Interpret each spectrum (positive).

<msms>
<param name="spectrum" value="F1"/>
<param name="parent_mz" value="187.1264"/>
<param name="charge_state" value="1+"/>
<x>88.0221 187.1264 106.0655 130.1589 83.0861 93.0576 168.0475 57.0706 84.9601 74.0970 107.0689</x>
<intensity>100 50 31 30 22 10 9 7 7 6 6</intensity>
<ion>"C3H6NS+" "C9H19N2S+ precursor" "" "" "C6H11+" "C6H7N+•" "" "C4H9+" "" "C4H12N+" ""</ion>
</msms>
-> [M+H]+ of C9H18N2S; a weak lead is 3-cyclohexyl-1,1-dimethylthiourea, CN(C)C(=S)NC1CCCCC1 or something close to it. Elutes at 3.8 min.
Possible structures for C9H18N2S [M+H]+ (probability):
  3-cyclohexyl-1,1-dimethylthiourea, CN(C)C(=S)NC1CCCCC1 0.36
  not listed 0.64

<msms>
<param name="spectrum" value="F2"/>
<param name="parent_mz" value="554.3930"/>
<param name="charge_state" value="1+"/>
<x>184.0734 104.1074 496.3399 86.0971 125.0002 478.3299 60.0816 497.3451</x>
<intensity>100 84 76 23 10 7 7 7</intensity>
<ion>"C5H15NO4P+" "C5H14NO+" "C24H51NO7P+" "C5H12N+" "C2H6O4P+" "C24H49NO6P+" "C3H10N+" ""</ion>
</msms>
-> Likely formula C26H53N2O7P ([M+NH4]+, ion C26H57N3O7P+). Elutes at 3.8 min.

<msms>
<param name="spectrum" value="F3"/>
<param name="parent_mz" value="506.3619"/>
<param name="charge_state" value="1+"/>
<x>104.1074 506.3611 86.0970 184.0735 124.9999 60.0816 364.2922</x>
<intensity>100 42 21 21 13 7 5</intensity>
<ion>"C5H14NO+" "C26H53NO6P+ precursor" "C5H12N+" "C5H15NO4P+" "C2H6O4P+" "C3H10N+" ""</ion>
</msms>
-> Probably LPC O-18:2, C26H52NO6P, as [M+H]+. Elutes at 3.8 min.

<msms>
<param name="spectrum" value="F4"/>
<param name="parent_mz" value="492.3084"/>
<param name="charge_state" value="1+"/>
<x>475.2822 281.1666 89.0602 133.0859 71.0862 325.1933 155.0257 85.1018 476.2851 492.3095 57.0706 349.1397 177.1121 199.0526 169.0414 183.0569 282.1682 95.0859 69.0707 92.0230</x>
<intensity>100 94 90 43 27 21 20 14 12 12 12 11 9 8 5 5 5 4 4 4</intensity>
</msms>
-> Losses from the precursor: NH3 to 475.2822. By mass alone: 133.0859 C6H13O3+, 89.0602 C4H9O2+, 85.1018 C6H13+, 71.0862 C5H11+. No formula scored well. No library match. Elutes at 3.8 min.

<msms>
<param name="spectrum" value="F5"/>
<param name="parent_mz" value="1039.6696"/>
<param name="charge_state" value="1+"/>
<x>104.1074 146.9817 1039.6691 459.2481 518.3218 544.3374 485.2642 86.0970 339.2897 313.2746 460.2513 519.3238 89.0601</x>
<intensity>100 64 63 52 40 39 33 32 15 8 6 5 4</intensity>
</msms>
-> By mass alone: 104.1074 C5H14NO+, 86.0970 C5H12N+. No formula scored well. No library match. Elutes at 3.8 min.

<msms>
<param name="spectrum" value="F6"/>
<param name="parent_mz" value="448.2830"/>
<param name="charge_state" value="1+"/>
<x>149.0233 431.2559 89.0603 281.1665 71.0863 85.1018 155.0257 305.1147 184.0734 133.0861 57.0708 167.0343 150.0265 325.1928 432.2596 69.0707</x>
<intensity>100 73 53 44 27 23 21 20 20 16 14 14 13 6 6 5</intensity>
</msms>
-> Formula candidates: C22H43NO6P+ 0.66. If C22H43NO6P+: peaks explained: 431.2559 C22H40O6P+, 184.0734 C5H15NO4P+, 149.0233 C8H5O3+, 85.1018 C6H13+, 71.0863 C5H11+, 69.0707 C5H9+, 57.0708 C4H9+. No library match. Elutes at 3.8 min.

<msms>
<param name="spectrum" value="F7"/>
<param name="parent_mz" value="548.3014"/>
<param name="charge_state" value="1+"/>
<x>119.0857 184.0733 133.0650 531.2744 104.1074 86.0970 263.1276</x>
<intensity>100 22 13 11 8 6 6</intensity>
<ion>"C9H11+" "C9H12O4+•" "C9H9O+" "C33H39O6+" "" "" ""</ion>
</msms>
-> Ion formula probably C33H42NO6+. Elutes at 3.9 min.

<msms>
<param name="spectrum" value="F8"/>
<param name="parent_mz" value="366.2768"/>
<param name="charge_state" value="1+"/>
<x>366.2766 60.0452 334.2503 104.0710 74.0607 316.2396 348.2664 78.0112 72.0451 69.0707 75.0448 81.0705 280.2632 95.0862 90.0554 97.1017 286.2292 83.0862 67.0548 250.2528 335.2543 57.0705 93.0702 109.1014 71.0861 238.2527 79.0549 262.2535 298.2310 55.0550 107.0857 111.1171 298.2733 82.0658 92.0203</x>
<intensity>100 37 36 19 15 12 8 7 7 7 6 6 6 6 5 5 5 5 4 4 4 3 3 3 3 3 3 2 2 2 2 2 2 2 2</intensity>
<ion>"C19H41ClNO3+ precursor" "C2H6NO+" "" "C4H10NO2+" "C3H8NO+" "" "" "C2H5ClN+" "C3H6NO+" "C5H9+" "C3H7O2+" "C6H9+" "" "C7H11+" "C3H8NO2+" "C7H13+" "" "C6H11+" "C5H7+" "" "" "C4H9+" "C7H9+" "C8H13+" "C5H11+" "" "C6H7+" "C18H32N+" "C18H33ClN+" "C4H7+" "C8H11+" "C8H15+" "" "C5H8N+" ""</ion>
</msms>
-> Ion formula probably C19H41ClNO3+. Elutes at 3.9 min.

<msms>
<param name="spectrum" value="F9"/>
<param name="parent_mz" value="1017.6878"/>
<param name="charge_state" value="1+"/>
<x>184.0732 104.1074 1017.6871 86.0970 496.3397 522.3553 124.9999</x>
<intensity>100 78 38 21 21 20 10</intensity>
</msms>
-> By mass alone: 104.1074 C5H14NO+, 86.0970 C5H12N+. No formula scored well. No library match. Elutes at 4.0 min.

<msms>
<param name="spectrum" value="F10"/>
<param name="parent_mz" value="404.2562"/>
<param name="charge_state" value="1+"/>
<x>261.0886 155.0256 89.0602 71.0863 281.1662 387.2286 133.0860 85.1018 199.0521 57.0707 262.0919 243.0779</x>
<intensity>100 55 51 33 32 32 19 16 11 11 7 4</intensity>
<ion>"" "C8H8ClO+" "" "C5H11+" "" "" "" "C6H13+" "C10H12ClO2+" "C4H9+" "" ""</ion>
</msms>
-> Likely formula C21H35ClO4 ([M+NH4]+, ion C21H39ClNO4+). Elutes at 4.0 min.
Possible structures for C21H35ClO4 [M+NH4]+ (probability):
  2-[2-[2-(2-chloro-4-nonylphenoxy)ethoxy]ethoxy]ethanol, CCCCCCCCCc1ccc(OCCOCCOCCO)c(Cl)c1 0.08
  CCCCCCC(C)(C)c1ccc(OCCOCCOCCO)c(Cl)c1 (in silico) 0.08
  not listed 0.84

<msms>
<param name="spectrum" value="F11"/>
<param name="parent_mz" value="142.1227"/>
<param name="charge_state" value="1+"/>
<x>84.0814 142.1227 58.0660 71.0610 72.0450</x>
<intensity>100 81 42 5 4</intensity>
<ion>"C5H10N+" "C8H16NO+ precursor" "C3H8N+" "" "C3H6NO+"</ion>
</msms>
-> Likely formula C8H15NO ([M+H]+, ion C8H16NO+). Elutes at 4.0 min.

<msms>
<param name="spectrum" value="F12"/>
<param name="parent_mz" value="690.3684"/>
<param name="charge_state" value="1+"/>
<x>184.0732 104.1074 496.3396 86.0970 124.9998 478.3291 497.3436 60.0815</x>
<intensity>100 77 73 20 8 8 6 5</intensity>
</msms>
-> By mass alone: 104.1074 C5H14NO+, 86.0970 C5H12N+, 60.0815 C3H10N+. No formula scored well. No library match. Elutes at 4.0 min.

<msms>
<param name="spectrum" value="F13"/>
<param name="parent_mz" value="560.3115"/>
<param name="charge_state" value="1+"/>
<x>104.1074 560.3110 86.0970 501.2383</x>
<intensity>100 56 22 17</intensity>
<ion>"C5H14NO+" "C26H52KNO7P+ precursor" "C5H12N+" "C23H43KO7P+"</ion>
</msms>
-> Probably LPC 18:1, C26H52NO7P, as [M+K]+. Elutes at 4.1 min.

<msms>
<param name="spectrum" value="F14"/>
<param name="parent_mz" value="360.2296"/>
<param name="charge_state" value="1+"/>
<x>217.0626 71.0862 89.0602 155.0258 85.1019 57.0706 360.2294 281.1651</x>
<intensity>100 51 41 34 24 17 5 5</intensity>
<ion>"C10H14ClO3+" "C5H11+" "" "C8H8ClO+" "C6H13+" "C4H9+" "C19H35ClNO3+ precursor" ""</ion>
</msms>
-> Likely formula C19H31ClO3 ([M+NH4]+, ion C19H35ClNO3+). Elutes at 4.1 min.

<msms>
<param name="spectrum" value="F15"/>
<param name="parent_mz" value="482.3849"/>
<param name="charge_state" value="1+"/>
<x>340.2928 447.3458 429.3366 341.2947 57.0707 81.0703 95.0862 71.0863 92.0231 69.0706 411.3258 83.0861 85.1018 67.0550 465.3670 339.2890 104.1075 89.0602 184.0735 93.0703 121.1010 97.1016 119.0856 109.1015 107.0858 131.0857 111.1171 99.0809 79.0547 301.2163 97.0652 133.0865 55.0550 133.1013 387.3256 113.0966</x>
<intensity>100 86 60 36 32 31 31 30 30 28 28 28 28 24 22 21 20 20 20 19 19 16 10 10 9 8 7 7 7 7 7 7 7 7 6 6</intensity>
<ion>"" "" "C28H45O3+" "" "C4H9+" "C6H9+" "C7H11+" "C5H11+" "" "C5H9+" "" "C6H11+" "C6H13+" "C5H7+" "" "" "" "" "C9H12O4+•" "C7H9+" "C9H13+" "C7H13+" "C9H11+" "C8H13+" "C8H11+" "C10H11+" "C8H15+" "C6H11O+" "C6H7+" "" "C6H9O+" "" "C4H7+" "C10H13+" "" "C7H13O+"</ion>
</msms>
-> Ion formula probably C28H52NO5+. This ion alone may not settle the call. Elutes at 4.1 min.

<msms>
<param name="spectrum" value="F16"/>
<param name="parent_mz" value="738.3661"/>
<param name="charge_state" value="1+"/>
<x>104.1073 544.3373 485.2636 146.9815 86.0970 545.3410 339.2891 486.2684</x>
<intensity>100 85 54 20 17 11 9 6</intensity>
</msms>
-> By mass alone: 104.1073 C5H14NO+, 86.0970 C5H12N+. No formula scored well. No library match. Elutes at 4.1 min.

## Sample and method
Organism: Homo sapiens
MS platform: Q-Exactive MS
Study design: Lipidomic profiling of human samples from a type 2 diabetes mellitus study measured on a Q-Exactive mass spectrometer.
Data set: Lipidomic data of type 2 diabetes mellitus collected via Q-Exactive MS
Tags: metabolomics
